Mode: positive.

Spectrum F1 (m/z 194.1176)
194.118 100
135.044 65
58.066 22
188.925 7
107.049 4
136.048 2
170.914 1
[M]+ of C11H16NO2; best candidate, uncertain: (4-carboxyphenyl)methyl-trimethylazanium, C[N+](C)(C)Cc1ccc(C(=O)O)cc1. Confidence 0.57. It comes off at 79 s.
Ranked candidates for C11H16NO2 [M]+: (4-carboxyphenyl)methyl-trimethylazanium, C[N+](C)(C)Cc1ccc(C(=O)O)cc1 (0.57); (3-carboxyphenyl)methyl-trimethylazanium, C[N+](C)(C)Cc1cccc(C(=O)O)c1 (0.06); not listed (0.37)
Fragment ions: 58.066 C3H8N+; 107.049 C7H7O+ (loss of C4H9NO); 135.044 C8H7O2+ (loss of C3H9N); 194.118 C11H16NO2+ (precursor)

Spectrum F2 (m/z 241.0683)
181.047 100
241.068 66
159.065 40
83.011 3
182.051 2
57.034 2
[M+Na]+ of C9H14O6; best candidate, uncertain: triacetin, CC(=O)OCC(COC(C)=O)OC(C)=O. Likely class: Glycerolipids. Confidence 0.69. It comes off at 93 s.
Ranked candidates for C9H14O6 [M+Na]+: triacetin, CC(=O)OCC(COC(C)=O)OC(C)=O (0.69); not listed (0.31)
Fragment ions: 159.065 C7H11O4+ (loss of C2H3NaO2); 181.047 C7H10NaO4+ (loss of C2H4O2); 241.068 C9H14NaO6+ (precursor)

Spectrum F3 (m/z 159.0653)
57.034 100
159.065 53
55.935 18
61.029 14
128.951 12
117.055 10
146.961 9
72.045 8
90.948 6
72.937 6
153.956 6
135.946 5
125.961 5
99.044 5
Best ion formula, uncertain: C7H11O4+. Possibly formed in the source. Confidence 0.74. It comes off at 93 s.
Fragment ions: 57.034 C3H5O+; 61.029 C2H5O2+ (loss of C5H6O2); 99.044 C5H7O2+ (loss of C2H4O2); 117.055 C5H9O3+ (loss of C2H2O); 159.065 C7H11O4+ (precursor)

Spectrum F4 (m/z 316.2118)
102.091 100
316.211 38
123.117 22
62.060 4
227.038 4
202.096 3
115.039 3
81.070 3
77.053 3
C16H30NO5+; most likely C16H29NO5 as [M+H]+. No structure assigned. Likely class: Fatty Acyls. Confidence 0.89. It comes off at 106 s.
Ranked candidates for C16H29NO5 [M+H]+: COC(=O)CCC(=O)OCCN1C(C)(C)CC(O)CC1(C)C (0.11); CC1(C)CC(OC(=O)CCCC(=O)O)CC(C)(C)N1CCO (in silico) (0.03); COC(=O)CCC(=O)OC1CC(C)(C)N(CCO)C(C)(C)C1 (in silico) (0.03); not listed (0.83)
Fragment ions: 62.060 C2H8NO+; 102.091 C5H12NO+; 123.117 C9H15+; 316.211 C16H30NO5+ (precursor)

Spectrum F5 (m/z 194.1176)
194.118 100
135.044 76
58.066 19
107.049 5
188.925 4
[M]+ of C11H16NO2; best candidate, uncertain: (4-carboxyphenyl)methyl-trimethylazanium, C[N+](C)(C)Cc1ccc(C(=O)O)cc1. Confidence 0.58. It comes off at 109 s.
Ranked candidates for C11H16NO2 [M]+: (4-carboxyphenyl)methyl-trimethylazanium, C[N+](C)(C)Cc1ccc(C(=O)O)cc1 (0.58); (3-carboxyphenyl)methyl-trimethylazanium, C[N+](C)(C)Cc1cccc(C(=O)O)c1 (0.06); not listed (0.36)
Fragment ions: 58.066 C3H8N+; 107.049 C7H7O+ (loss of C4H9NO); 135.044 C8H7O2+ (loss of C3H9N); 194.118 C11H16NO2+ (precursor)

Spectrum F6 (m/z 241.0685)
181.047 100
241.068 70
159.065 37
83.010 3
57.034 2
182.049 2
[M+Na]+ of C9H14O6; best candidate, uncertain: triacetin, CC(=O)OCC(COC(C)=O)OC(C)=O. Likely class: Glycerolipids. Confidence 0.69. It comes off at 123 s.
Ranked candidates for C9H14O6 [M+Na]+: triacetin, CC(=O)OCC(COC(C)=O)OC(C)=O (0.69); not listed (0.31)
Fragment ions: 159.065 C7H11O4+ (loss of C2H3NaO2); 181.047 C7H10NaO4+ (loss of C2H4O2); 241.068 C9H14NaO6+ (precursor)

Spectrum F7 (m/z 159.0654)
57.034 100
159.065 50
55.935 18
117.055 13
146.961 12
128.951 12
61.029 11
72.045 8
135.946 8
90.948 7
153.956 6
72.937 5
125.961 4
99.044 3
Best ion formula, uncertain: C7H11O4+. Possibly formed in the source. Confidence 0.74. It comes off at 124 s.
Fragment ions: 57.034 C3H5O+; 61.029 C2H5O2+ (loss of C5H6O2); 117.055 C5H9O3+ (loss of C2H2O); 159.065 C7H11O4+ (precursor)

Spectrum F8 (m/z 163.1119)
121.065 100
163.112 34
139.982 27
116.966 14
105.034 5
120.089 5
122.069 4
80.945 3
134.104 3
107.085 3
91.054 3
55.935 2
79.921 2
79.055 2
C11H15O+; most likely C11H14O as [M+H]+. No structure assigned. Confidence 0.90. It comes off at 124 s.
Ranked candidates for C11H14O [M+H]+: 4'-Isopropylacetophenone, CC(=O)c1ccc(C(C)C)cc1 (0.44); not listed (0.56)
Fragment ions: 105.034 C7H5O+ (loss of C4H10); 121.065 C8H9O+ (loss of C3H6); 163.112 C11H15O+ (precursor)

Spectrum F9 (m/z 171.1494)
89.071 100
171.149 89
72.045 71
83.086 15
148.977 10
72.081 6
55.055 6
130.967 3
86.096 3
C9H19N2O+; most likely C9H18N2O as [M+H]+. No structure assigned. Confidence 0.90. It comes off at 132 s.
Ranked candidates for C9H18N2O [M+H]+: 3-Cyclohexyl-1,1-dimethylurea, CN(C)C(=O)NC1CCCCC1 (0.28); not listed (0.72)
Fragment ions: 55.055 C4H7+; 72.045 C3H6NO+ (loss of C6H13N); 72.081 C4H10N+ (loss of C5H9NO); 83.086 C6H11+ (loss of C3H8N2O); 89.071 C3H9N2O+ (loss of C6H10); 171.149 C9H19N2O+ (precursor)

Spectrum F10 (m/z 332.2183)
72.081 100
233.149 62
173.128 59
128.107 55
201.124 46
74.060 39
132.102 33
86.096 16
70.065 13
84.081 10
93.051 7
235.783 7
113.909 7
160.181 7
C15H30N3O5+; most likely C15H29N3O5 as [M+H]+. No structure assigned. Likely class: Polypeptides. Confidence 0.99. It comes off at 134 s.
Ranked candidates for C15H29N3O5 [M+H]+: Val-Thr-Leu, CC(C)CC(NC(=O)C(NC(=O)C(N)C(C)C)C(C)O)C(=O)O (0.16); Val-Thr-Ile, CCC(C)C(NC(=O)C(NC(=O)C(N)C(C)C)C(C)O)C(=O)O (0.06); not listed (0.78)
Fragment ions: 70.065 C4H8N+; 72.081 C4H10N+; 74.060 C3H8NO+; 84.081 C5H10N+; 86.096 C5H12N+; 128.107 C7H14NO+; 132.102 C6H14NO2+; 160.181 C8H22N3+; 173.128 C8H17N2O2+; 201.124 C9H17N2O3+; 233.149 C10H21N2O4+ (loss of C5H9NO)

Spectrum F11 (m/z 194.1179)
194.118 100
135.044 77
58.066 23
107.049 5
[M]+ of C11H16NO2; best candidate, uncertain: (4-carboxyphenyl)methyl-trimethylazanium, C[N+](C)(C)Cc1ccc(C(=O)O)cc1. Confidence 0.58. It comes off at 139 s.
Ranked candidates for C11H16NO2 [M]+: (4-carboxyphenyl)methyl-trimethylazanium, C[N+](C)(C)Cc1ccc(C(=O)O)cc1 (0.58); (3-carboxyphenyl)methyl-trimethylazanium, C[N+](C)(C)Cc1cccc(C(=O)O)c1 (0.06); not listed (0.36)
Fragment ions: 58.066 C3H8N+; 107.049 C7H7O+ (loss of C4H9NO); 135.044 C8H7O2+ (loss of C3H9N); 194.118 C11H16NO2+ (precursor)

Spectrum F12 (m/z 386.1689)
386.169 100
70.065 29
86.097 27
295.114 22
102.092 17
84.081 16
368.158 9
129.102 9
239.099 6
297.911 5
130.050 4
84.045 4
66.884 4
Best ion formula, uncertain: C18H25N3NaO5+. Another ion of the same compound would help confirm this. Confidence 0.73. It comes off at 143 s.
Fragment ions: 70.065 C4H8N+; 84.045 C4H6NO+; 84.081 C5H10N+; 86.097 C5H12N+; 102.092 C5H12NO+; 129.102 C6H13N2O+; 130.050 C5H8NO3+; 295.114 C11H18N3NaO5+•; 368.158 C18H23N3NaO4+ (loss of H2O); 386.169 C18H25N3NaO5+ (precursor)

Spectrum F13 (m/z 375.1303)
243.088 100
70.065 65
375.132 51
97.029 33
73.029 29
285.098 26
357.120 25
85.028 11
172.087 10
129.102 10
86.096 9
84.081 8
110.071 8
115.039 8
Best ion formula, uncertain: C17H19N4O6+. Likely class: Pteridines and derivatives. Confidence 0.59. It comes off at 148 s.
Ranked candidates for C17H18N4O6 [M+H]+: Vitamin B2 aldehyde, Cc1cc2nc3c(=O)[nH]c(=O)nc-3n(CC(O)C(O)C(O)C=O)c2cc1C (0.27); Cc1cc2nc3c(=O)[nH]c(=O)nc-3n(CC3OC(O)C(O)C3O)c2cc1C (0.09); not listed (0.64)
Fragment ions: 70.065 C4H8N+; 73.029 C3H5O2+; 84.081 C5H10N+; 85.028 C4H5O2+; 86.096 C5H12N+; 97.029 C5H5O2+; 110.071 C5H8N3+; 115.039 C5H7O3+; 129.102 C6H13N2O+; 172.087 C10H10N3+; 243.088 C12H11N4O2+; 285.098 C14H13N4O3+ (loss of C3H6O3); 357.120 C17H17N4O5+ (loss of H2O); 375.132 C17H19N4O6+ (precursor)

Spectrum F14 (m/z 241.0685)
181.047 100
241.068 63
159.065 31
[M+Na]+ of C9H14O6; best candidate, uncertain: triacetin, CC(=O)OCC(COC(C)=O)OC(C)=O. Likely class: Glycerolipids. Confidence 0.69. It comes off at 153 s.
Ranked candidates for C9H14O6 [M+Na]+: triacetin, CC(=O)OCC(COC(C)=O)OC(C)=O (0.69); not listed (0.31)
Fragment ions: 159.065 C7H11O4+ (loss of C2H3NaO2); 181.047 C7H10NaO4+ (loss of C2H4O2); 241.068 C9H14NaO6+ (precursor)

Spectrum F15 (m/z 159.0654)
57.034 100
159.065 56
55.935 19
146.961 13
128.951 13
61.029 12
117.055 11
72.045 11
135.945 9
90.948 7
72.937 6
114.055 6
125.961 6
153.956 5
Best ion formula, uncertain: C7H11O4+. Possibly formed in the source. Confidence 0.74. It comes off at 154 s.
Fragment ions: 57.034 C3H5O+; 61.029 C2H5O2+ (loss of C5H6O2); 117.055 C5H9O3+ (loss of C2H2O); 159.065 C7H11O4+ (precursor)

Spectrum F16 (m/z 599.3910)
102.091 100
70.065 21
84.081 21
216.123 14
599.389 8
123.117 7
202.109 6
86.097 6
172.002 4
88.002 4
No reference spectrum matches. No confident formula. Small ions: 123.117 C9H15+, 102.091 C5H12NO+, 86.097 C5H12N+, 84.081 C5H10N+, 70.065 C4H8N+. Possible markers: 84.081 (lysine or pipecolate immonium), 70.065 (proline immonium). It comes off at 155 s.

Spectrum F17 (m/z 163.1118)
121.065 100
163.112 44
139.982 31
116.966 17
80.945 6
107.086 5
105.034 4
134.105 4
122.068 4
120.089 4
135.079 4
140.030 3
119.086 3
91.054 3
C11H15O+; most likely C11H14O as [M+H]+. No structure assigned. Confidence 0.89. It comes off at 155 s.
Ranked candidates for C11H14O [M+H]+: 4'-Isopropylacetophenone, CC(=O)c1ccc(C(C)C)cc1 (0.44); not listed (0.56)
Fragment ions: 105.034 C7H5O+ (loss of C4H10); 107.086 C8H11+ (loss of C3H4O); 121.065 C8H9O+ (loss of C3H6); 163.112 C11H15O+ (precursor)

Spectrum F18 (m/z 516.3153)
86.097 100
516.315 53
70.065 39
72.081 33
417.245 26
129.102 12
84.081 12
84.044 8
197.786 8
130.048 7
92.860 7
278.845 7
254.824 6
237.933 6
C22H42N7O7+; most likely C22H41N7O7 as [M+H]+. No structure assigned. This scan alone may not settle the call. Confidence 0.75. It comes off at 158 s.
Fragment ions: 70.065 C4H8N+; 72.081 C4H10N+; 84.044 C4H6NO+; 84.081 C5H10N+; 86.097 C5H12N+; 129.102 C6H13N2O+; 417.245 C17H33N6O6+ (loss of C5H9NO); 516.315 C22H42N7O7+ (precursor)

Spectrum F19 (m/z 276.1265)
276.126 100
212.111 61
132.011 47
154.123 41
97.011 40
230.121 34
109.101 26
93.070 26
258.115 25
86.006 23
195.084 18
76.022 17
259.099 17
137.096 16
[M+H]+ of C12H21NO4S; best candidate, uncertain: 2-(7-carboxyheptyl)-1,3-thiazolidine-4-carboxylic acid, O=C(O)CCCCCCCC1NC(C(=O)O)CS1. Likely class: Carboxylic acids and derivatives. Confidence 0.68. It comes off at 162 s.
Ranked candidates for C12H21NO4S [M+H]+: 2-(7-carboxyheptyl)-1,3-thiazolidine-4-carboxylic acid, O=C(O)CCCCCCCC1NC(C(=O)O)CS1 (0.68); not listed (0.32)
Fragment ions: 76.022 C2H6NS+; 86.006 C3H4NS+; 93.070 C7H9+; 97.011 C5H5S+; 109.101 C8H13+; 132.011 C4H6NO2S+; 137.096 C9H13O+; 154.123 C9H16NO+; 195.084 C11H15OS+ (loss of CH7NO3); 212.111 C11H18NOS+ (loss of CH2O2 + H2O); 230.121 C11H20NO2S+ (loss of CH2O2); 258.115 C12H20NO3S+ (loss of H2O); 276.126 C12H22NO4S+ (precursor)

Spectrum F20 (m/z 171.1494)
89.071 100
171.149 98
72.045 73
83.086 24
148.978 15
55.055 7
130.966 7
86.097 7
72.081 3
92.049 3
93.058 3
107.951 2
C9H19N2O+; most likely C9H18N2O as [M+H]+. No structure assigned. Confidence 0.89. It comes off at 162 s.
Ranked candidates for C9H18N2O [M+H]+: 3-Cyclohexyl-1,1-dimethylurea, CN(C)C(=O)NC1CCCCC1 (0.28); not listed (0.72)
Fragment ions: 55.055 C4H7+; 72.045 C3H6NO+ (loss of C6H13N); 83.086 C6H11+ (loss of C3H8N2O); 86.097 C5H12N+ (loss of C4H7NO); 89.071 C3H9N2O+ (loss of C6H10); 171.149 C9H19N2O+ (precursor)

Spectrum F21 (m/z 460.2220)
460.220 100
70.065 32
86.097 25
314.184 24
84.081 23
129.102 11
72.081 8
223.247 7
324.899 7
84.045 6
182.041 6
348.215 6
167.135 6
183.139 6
C25H31N3NaO4+; most likely C25H31N3O4 as [M+Na]+. No structure assigned. Confidence 0.72. It comes off at 168 s.
Ranked candidates for C25H31N3O4 [M+Na]+: Dicoumaroyl Spermidine, O=C(C=Cc1ccc(O)cc1)NCCCCNCCCNC(=O)C=Cc1ccc(O)cc1 (0.14); O=C1CC(c2ccc(O)cc2)NCCCN(C(=O)C=Cc2ccc(O)cc2)CCCCN1 (0.13); Lunarine, O=C1CCC23C=CC(=O)NCCCCNCCCNC(=O)C=Cc4ccc(c2c4)OC3C1 (0.08); not listed (0.65)
Fragment ions: 70.065 C4H8N+; 72.081 C4H10N+; 84.045 C4H6NO+; 84.081 C5H10N+; 86.097 C5H12N+; 129.102 C6H13N2O+; 314.184 C16H25N3NaO2+; 460.220 C25H31N3NaO4+ (precursor)

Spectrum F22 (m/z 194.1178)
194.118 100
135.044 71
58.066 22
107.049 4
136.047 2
[M]+ of C11H16NO2; best candidate, uncertain: (4-carboxyphenyl)methyl-trimethylazanium, C[N+](C)(C)Cc1ccc(C(=O)O)cc1. Confidence 0.58. It comes off at 169 s.
Ranked candidates for C11H16NO2 [M]+: (4-carboxyphenyl)methyl-trimethylazanium, C[N+](C)(C)Cc1ccc(C(=O)O)cc1 (0.58); (3-carboxyphenyl)methyl-trimethylazanium, C[N+](C)(C)Cc1cccc(C(=O)O)c1 (0.06); not listed (0.36)
Fragment ions: 58.066 C3H8N+; 107.049 C7H7O+ (loss of C4H9NO); 135.044 C8H7O2+ (loss of C3H9N); 194.118 C11H16NO2+ (precursor)

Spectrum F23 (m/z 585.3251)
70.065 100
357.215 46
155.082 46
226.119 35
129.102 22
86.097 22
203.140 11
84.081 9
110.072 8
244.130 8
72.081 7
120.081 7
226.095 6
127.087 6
C26H45N6O9+; most likely C26H44N6O9 as [M+H]+. No structure assigned. Likely class: Polypeptides. Confidence 0.89. It comes off at 176 s.
Fragment ions: 70.065 C4H8N+; 72.081 C4H10N+; 84.081 C5H10N+; 86.097 C5H12N+; 110.072 C5H8N3+; 120.081 C8H10N+; 127.087 C6H11N2O+; 129.102 C6H13N2O+; 155.082 C7H11N2O2+; 203.140 C9H19N2O3+; 226.119 C10H16N3O3+; 244.130 C10H18N3O4+

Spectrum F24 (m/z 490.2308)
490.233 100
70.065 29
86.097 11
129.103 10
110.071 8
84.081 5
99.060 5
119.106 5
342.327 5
[M+Na]+ of C26H33N3O5; a weak lead is COc1cc(C=CC(=O)N(CCCCN)CCCNC(=O)C=Cc2ccc(O)cc2)ccc1O or something close to it. Another ion of the same compound would help confirm this. Confidence 0.52. It comes off at 177 s.
Fragment ions: 70.065 C4H8N+; 84.081 C5H10N+; 86.097 C5H12N+; 110.071 C5H8N3+; 129.103 C6H13N2O+; 490.233 C26H33N3NaO5+ (precursor)

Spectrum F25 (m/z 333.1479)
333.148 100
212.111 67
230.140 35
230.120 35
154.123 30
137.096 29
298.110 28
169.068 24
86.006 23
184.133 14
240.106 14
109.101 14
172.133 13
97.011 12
C14H25N2O5S+; most likely C14H24N2O5S as [M+H]+. No structure assigned. Likely class: Carboxylic acids and derivatives. Confidence 0.87. It comes off at 179 s.
Ranked candidates for C14H24N2O5S [M+H]+: O=C(O)CCCCCCCC1NC(C(=O)NCC(=O)O)CS1 (in silico) (0.17); not listed (0.83)
Fragment ions: 86.006 C3H4NS+; 97.011 C5H5S+; 109.101 C8H13+; 137.096 C9H13O+; 154.123 C9H16NO+; 169.068 C9H13OS+; 172.133 C9H18NO2+; 184.133 C10H18NO2+; 212.111 C11H18NOS+; 230.120 C11H20NO2S+; 230.140 C11H20NO4+; 240.106 C12H18NO2S+ (loss of C2H7NO3); 298.110 C14H20NO4S+ (loss of H2O + NH3); 333.148 C14H25N2O5S+ (precursor)

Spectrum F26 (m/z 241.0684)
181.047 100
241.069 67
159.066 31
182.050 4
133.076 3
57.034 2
[M+Na]+ of C9H14O6; best candidate, uncertain: triacetin, CC(=O)OCC(COC(C)=O)OC(C)=O. Likely class: Glycerolipids. Confidence 0.69. It comes off at 183 s.
Ranked candidates for C9H14O6 [M+Na]+: triacetin, CC(=O)OCC(COC(C)=O)OC(C)=O (0.69); not listed (0.31)
Fragment ions: 159.066 C7H11O4+ (loss of C2H3NaO2); 181.047 C7H10NaO4+ (loss of C2H4O2); 241.069 C9H14NaO6+ (precursor)

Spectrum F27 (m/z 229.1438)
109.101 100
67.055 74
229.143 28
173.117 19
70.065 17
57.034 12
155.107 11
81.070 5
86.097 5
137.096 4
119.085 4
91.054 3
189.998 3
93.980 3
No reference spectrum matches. No confident formula. Small ions: 173.117 C9H17O3+, 155.107 C9H15O2+, 109.101 C8H13+, 81.070 C6H9+, 70.065 C4H8N+, 67.055 C5H7+, 57.034 C3H5O+. Possible markers: 70.065 (proline immonium). It comes off at 184 s.

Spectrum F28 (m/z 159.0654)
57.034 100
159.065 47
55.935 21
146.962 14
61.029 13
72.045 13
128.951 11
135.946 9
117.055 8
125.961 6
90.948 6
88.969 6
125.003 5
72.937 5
Best ion formula, uncertain: C7H11O4+. Possibly formed in the source. Confidence 0.74. It comes off at 185 s.
Fragment ions: 57.034 C3H5O+; 61.029 C2H5O2+ (loss of C5H6O2); 117.055 C5H9O3+ (loss of C2H2O); 159.065 C7H11O4+ (precursor)

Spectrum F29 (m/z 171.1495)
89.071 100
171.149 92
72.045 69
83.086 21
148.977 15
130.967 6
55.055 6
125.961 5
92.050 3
C9H19N2O+; most likely C9H18N2O as [M+H]+. No structure assigned. Confidence 0.90. It comes off at 193 s.
Ranked candidates for C9H18N2O [M+H]+: 3-Cyclohexyl-1,1-dimethylurea, CN(C)C(=O)NC1CCCCC1 (0.28); not listed (0.72)
Fragment ions: 55.055 C4H7+; 72.045 C3H6NO+ (loss of C6H13N); 83.086 C6H11+ (loss of C3H8N2O); 89.071 C3H9N2O+ (loss of C6H10); 171.149 C9H19N2O+ (precursor)

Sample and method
Organism: Mus musculus
MS platform: Q Exactive
Method: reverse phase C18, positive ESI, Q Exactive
Extract: methanol-water (1:1)
Material: duodenum
Study: ABX 3D Mouse Plates 1-16
Repository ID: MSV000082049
